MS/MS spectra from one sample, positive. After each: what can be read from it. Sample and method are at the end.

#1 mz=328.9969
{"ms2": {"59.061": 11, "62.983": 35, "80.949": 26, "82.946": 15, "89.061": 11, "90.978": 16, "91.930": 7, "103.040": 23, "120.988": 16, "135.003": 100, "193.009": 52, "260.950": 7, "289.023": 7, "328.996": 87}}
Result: Low-mass fragments fit 103.040 C4H7O3+, 89.061 C4H9O2+, 59.061 C2H7N2+. Retention time: 1.7 min.

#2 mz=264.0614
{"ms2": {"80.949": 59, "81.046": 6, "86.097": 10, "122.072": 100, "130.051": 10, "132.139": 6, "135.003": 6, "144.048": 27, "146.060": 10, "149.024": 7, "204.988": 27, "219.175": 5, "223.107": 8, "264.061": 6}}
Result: Neutral losses: C3H9N to 204.988. Low-mass fragments fit 130.051 C5H8NO3+, 81.046 C4H5N2+. Retention time: 1.7 min.

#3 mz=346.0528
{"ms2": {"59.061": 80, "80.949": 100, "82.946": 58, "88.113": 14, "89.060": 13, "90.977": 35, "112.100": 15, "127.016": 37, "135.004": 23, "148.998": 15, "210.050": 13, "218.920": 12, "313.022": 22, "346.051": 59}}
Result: Low-mass fragments fit 89.060 C4H9O2+, 88.113 C5H14N+, 59.061 C2H7N2+. Retention time: 1.7 min.

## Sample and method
Species: Homo sapiens
MS platform: Q-Exactive
Preparation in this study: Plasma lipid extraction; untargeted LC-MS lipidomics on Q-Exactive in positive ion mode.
Clinical group: normal control
Material: plasma
Method: positive mode LC-MS, Q-Exactive
Data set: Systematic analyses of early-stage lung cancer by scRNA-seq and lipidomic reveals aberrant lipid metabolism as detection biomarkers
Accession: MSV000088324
